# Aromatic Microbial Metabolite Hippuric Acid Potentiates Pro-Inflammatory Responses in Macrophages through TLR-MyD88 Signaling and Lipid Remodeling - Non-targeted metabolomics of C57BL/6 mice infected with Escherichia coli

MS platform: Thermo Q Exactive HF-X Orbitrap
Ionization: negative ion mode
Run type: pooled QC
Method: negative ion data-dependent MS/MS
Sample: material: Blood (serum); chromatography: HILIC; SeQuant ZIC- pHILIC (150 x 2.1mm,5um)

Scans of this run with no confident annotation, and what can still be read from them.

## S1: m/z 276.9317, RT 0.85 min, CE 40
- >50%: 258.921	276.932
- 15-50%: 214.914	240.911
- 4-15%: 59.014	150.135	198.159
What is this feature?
Reads as inorganic or metal-containing ion. A better scan would help confirm this. Estimated probability 0.78.

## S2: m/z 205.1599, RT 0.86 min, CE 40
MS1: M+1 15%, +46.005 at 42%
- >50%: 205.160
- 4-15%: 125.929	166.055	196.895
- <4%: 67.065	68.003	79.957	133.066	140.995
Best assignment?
Tentative composition C14H21O-. This spectrum alone may not be enough to confirm it.

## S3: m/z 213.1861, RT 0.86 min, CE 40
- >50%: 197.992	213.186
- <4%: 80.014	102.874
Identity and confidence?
The ion is C13H25O2-. The spectrum may be mixed.

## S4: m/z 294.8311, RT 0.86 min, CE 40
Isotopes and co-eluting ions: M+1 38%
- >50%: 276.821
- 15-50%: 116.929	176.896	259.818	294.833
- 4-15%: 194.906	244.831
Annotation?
Reads as inorganic or metal-containing ion. Estimated probability 0.80.

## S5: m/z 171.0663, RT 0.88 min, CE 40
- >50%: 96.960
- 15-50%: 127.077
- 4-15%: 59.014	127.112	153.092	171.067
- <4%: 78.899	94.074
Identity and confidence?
The ion is C8H11O4-. The spectrum may be mixed.

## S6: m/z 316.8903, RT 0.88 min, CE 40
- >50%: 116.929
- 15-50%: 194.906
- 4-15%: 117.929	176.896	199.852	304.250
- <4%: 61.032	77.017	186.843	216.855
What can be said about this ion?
Reads as inorganic or metal-containing ion. Estimated probability 0.80.

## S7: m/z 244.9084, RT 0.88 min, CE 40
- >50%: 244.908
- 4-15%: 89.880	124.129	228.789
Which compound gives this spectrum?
Tentative composition C8Cl3N2O-. A better scan would help confirm this.

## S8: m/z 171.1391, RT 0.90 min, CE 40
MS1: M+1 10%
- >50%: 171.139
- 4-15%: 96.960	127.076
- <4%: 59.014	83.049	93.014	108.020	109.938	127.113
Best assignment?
Likely formula C10H20O2 ([M-H]-, ion C10H19O2-).

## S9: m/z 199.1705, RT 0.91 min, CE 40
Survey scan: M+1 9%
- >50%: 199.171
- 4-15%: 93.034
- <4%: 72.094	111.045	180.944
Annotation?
The ion is C12H23O2-.

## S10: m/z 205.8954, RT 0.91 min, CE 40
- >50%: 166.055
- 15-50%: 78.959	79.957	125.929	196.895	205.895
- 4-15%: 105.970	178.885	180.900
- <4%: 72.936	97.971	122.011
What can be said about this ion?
Reads as inorganic or metal-containing ion. Estimated probability 0.80. The spectrum may be mixed.

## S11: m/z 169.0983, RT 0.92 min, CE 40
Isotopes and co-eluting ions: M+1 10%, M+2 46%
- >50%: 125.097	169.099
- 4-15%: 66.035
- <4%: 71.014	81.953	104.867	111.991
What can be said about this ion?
The ion is C8H13N2O2-.

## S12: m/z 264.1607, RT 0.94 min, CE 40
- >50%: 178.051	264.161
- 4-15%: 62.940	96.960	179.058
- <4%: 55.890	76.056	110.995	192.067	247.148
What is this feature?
Tentative composition C15H22NO3-. Estimated probability 0.64.
Peaks:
  m/z 264.161 C15H22NO3- precursor
  m/z 192.067 C10H10NO3- loss of C5H12
  m/z 178.051 C9H8NO3- loss of C6H14

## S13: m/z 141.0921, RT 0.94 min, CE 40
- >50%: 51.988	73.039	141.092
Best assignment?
The ion is C8H13O2-. Possibly formed in the source. The spectrum may be mixed.

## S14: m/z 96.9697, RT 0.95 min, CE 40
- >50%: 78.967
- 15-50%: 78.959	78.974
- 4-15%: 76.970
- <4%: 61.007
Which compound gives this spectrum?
Reads as inorganic or metal-containing ion. Estimated probability 0.80.

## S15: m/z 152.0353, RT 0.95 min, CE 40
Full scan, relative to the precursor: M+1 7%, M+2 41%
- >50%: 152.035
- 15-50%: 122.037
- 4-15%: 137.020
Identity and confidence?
Likely formula C7H7NO3 ([M-H]-, ion C7H6NO3-).
